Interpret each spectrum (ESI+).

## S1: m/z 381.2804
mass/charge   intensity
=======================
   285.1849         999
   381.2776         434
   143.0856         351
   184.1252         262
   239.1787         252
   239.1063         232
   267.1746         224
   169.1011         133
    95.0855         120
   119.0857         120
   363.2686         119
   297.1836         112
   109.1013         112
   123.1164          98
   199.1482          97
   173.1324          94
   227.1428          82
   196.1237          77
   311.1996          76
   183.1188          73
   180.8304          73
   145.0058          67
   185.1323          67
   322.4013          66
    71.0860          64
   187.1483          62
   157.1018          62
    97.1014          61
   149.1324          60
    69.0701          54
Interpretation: Low-mass fragments fit 173.1324 C13H17+, 169.1011 C13H13+, 157.1018 C12H13+, 149.1324 C11H17+, 143.0856 C11H11+, 123.1164 C9H15+, 119.0857 C9H11+, 109.1013 C8H13+, 97.1014 C7H13+, 95.0855 C7H11+, 71.0860 C5H11+, 69.0701 C5H9+. Retention 5.4 min.

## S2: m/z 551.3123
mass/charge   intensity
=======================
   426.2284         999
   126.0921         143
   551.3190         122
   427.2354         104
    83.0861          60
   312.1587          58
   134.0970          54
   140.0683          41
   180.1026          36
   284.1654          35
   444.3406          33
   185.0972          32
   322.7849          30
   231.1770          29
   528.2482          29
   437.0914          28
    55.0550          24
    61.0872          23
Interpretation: Low-mass fragments fit 134.0970 C9H12N+, 126.0921 C7H12NO+, 83.0861 C6H11+. Retention 5.4 min.

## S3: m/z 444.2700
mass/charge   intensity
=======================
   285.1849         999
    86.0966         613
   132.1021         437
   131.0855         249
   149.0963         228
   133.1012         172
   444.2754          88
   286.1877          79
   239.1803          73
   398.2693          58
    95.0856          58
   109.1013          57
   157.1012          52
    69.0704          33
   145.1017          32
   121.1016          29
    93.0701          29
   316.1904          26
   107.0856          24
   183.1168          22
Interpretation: Candidate ion formulas, none certain: C21H38N3O7+ (92% of fragment height). Low-mass fragments fit 157.1012 C12H13+, 149.0963 C10H13O+, 133.1012 C10H13+, 132.1021 C6H14NO2+, 131.0855 C10H11+, 109.1013 C8H13+, 95.0856 C7H11+, 86.0966 C5H12N+. Possible markers: 86.0966 (leucine or isoleucine immonium). Retention 5.4 min.

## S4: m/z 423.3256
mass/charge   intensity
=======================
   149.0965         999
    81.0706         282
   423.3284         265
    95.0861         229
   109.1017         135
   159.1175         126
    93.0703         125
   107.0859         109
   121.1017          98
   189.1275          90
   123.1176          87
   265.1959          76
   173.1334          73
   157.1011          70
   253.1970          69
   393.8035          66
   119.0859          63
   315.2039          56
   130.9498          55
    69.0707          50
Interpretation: Tentative composition C29H43O2+. Estimated probability 0.78. Retention 5.5 min.
Annotated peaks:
- m/z 69.0707 C5H9+
- m/z 81.0706 C6H9+
- m/z 93.0703 C7H9+
- m/z 95.0861 C7H11+
- m/z 107.0859 C8H11+
- m/z 109.1017 C8H13+
- m/z 119.0859 C9H11+
- m/z 121.1017 C9H13+
- m/z 123.1176 C9H15+
- m/z 149.0965 C10H13O+
- m/z 157.1011 C12H13+
- m/z 159.1175 C12H15+
- m/z 173.1334 C13H17+
- m/z 189.1275 C13H17O+
- m/z 265.1959 C20H25+ loss of C9H18O2
- m/z 423.3284 C29H43O2+ precursor

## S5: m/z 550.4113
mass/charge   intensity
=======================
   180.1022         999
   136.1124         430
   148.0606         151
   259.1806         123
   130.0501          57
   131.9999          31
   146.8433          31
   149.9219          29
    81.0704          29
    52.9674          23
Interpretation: Candidate ion formulas, none certain: C32H56NO6+ (71% of fragment height). Low-mass fragments fit 148.0606 C5H10NO4+, 136.1124 C9H14N+, 130.0501 C5H8NO3+. Retention 5.6 min.

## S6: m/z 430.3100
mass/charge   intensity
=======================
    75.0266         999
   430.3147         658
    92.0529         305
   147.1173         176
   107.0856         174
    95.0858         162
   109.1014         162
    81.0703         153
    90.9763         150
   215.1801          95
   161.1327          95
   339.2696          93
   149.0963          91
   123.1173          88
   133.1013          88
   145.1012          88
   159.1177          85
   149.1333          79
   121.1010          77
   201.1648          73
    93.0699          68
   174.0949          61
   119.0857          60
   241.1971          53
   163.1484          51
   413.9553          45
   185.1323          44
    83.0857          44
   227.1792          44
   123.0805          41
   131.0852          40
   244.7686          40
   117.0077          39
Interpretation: Low-mass fragments fit 163.1484 C12H19+, 161.1327 C12H17+, 149.1333 C11H17+, 149.0963 C10H13O+, 147.1173 C11H15+, 145.1012 C11H13+, 133.1013 C10H13+, 123.1173 C9H15+, 121.1010 C9H13+, 119.0857 C9H11+, 109.1014 C8H13+, 107.0856 C8H11+, 95.0858 C7H11+, 93.0699 C7H9+, 81.0703 C6H9+. Retention 5.6 min.

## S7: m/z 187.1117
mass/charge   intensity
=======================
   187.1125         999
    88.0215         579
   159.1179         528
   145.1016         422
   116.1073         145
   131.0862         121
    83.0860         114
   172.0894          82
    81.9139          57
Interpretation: Ion formula C13H15O+; adduct and structure open. A better scan would help confirm this. Estimated probability 0.97. Retention 5.6 min.
Annotated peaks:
- m/z 83.0860 C6H11+ loss of C7H4O
- m/z 131.0862 C10H11+ loss of C3H4O
- m/z 145.1016 C11H13+ loss of C2H2O
- m/z 159.1179 C12H15+ loss of CO
- m/z 172.0894 C12H12O+•
- m/z 187.1125 C13H15O+ precursor

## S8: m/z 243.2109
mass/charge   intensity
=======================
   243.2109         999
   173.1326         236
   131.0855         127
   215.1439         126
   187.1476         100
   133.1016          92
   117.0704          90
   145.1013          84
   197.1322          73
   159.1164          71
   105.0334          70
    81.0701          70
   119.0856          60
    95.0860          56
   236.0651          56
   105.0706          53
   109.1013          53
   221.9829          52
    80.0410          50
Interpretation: Tentative composition C18H27+. Estimated probability 0.74. Retention 5.6 min.
Annotated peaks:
- m/z 81.0701 C6H9+ loss of C12H18
- m/z 95.0860 C7H11+ loss of C11H16
- m/z 105.0706 C8H9+ loss of C10H18
- m/z 109.1013 C8H13+ loss of C10H14
- m/z 117.0704 C9H9+ loss of C9H18
- m/z 119.0856 C9H11+ loss of C9H16
- m/z 131.0855 C10H11+ loss of C8H16
- m/z 133.1016 C10H13+ loss of C8H14
- m/z 145.1013 C11H13+ loss of C7H14
- m/z 159.1164 C12H15+ loss of C6H12
- m/z 173.1326 C13H17+ loss of C5H10
- m/z 187.1476 C14H19+ loss of C4H8
- m/z 243.2109 C18H27+ precursor

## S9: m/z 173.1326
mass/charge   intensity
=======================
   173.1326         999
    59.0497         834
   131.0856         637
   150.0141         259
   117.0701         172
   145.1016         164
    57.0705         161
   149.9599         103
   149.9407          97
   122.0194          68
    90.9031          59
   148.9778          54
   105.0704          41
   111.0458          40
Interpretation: Ion formula C13H17+; adduct and structure open. A better scan would help confirm this. Retention 5.7 min.

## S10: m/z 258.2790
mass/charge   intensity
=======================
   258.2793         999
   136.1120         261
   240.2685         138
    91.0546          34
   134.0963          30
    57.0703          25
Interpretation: Ion C16H36NO+, likely [M+H]+ of C16H35NO; structure open. Retention 5.7 min.

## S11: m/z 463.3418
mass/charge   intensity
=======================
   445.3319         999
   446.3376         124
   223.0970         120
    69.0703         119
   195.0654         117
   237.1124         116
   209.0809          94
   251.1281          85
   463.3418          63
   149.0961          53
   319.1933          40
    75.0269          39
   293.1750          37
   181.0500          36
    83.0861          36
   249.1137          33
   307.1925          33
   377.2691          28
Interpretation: Tentative composition C28H47O5+. Estimated probability 0.66. Retention 5.8 min.
Annotated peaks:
- m/z 69.0703 C5H9+
- m/z 149.0961 C10H13O+
- m/z 195.0654 C10H11O4+
- m/z 209.0809 C11H13O4+
- m/z 223.0970 C12H15O4+
- m/z 237.1124 C13H17O4+
- m/z 251.1281 C14H19O4+
- m/z 445.3319 C28H45O4+ loss of H2O
- m/z 463.3418 C28H47O5+ precursor

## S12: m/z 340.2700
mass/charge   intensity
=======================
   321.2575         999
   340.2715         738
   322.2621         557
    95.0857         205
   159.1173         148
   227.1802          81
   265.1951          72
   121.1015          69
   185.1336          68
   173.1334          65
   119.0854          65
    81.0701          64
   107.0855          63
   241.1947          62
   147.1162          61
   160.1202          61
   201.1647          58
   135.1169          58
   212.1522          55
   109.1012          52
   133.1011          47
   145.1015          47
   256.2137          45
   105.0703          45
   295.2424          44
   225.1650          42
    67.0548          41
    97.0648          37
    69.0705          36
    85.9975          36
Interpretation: Low-mass fragments fit 135.1169 C10H15+, 121.1015 C9H13+, 119.0854 C9H11+, 109.1012 C8H13+, 107.0855 C8H11+, 95.0857 C7H11+, 81.0701 C6H9+. Retention 5.8 min.

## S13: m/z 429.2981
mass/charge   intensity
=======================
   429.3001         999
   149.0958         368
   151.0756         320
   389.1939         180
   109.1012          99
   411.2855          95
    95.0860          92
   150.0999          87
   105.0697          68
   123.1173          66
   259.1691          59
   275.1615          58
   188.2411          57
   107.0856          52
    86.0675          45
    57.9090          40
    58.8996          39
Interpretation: Tentative composition C27H41O4+. A better scan would help confirm this. Estimated probability 0.56. Retention 5.8 min.
Annotated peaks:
- m/z 95.0860 C7H11+
- m/z 105.0697 C8H9+
- m/z 107.0856 C8H11+
- m/z 109.1012 C8H13+
- m/z 123.1173 C9H15+
- m/z 149.0958 C10H13O+
- m/z 151.0756 C9H11O2+
- m/z 259.1691 C17H23O2+ loss of C10H18O2
- m/z 429.3001 C27H41O4+ precursor

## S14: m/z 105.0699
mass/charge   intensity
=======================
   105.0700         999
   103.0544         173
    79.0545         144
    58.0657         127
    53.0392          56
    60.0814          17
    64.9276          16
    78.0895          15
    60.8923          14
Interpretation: Ion formula C8H9+; adduct and structure open. Retention 5.9 min.

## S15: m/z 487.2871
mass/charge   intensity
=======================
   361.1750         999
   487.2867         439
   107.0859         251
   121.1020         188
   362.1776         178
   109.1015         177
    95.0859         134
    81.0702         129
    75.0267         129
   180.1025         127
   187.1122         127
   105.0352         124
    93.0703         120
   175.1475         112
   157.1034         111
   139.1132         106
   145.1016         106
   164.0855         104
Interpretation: Low-mass fragments fit 145.1016 C11H13+, 121.1020 C9H13+, 109.1015 C8H13+, 107.0859 C8H11+, 95.0859 C7H11+, 93.0703 C7H9+, 81.0702 C6H9+. Retention 5.9 min.

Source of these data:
Sample origin: Rattus norvegicus
Mass spectrometer: Q Exactive
Preparation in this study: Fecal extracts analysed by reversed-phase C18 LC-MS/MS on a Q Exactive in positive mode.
Material: feces
Setting: normal light-dark cycle
Treatment: prebiotic diet
Study: ONR Primary - Rat - fecal
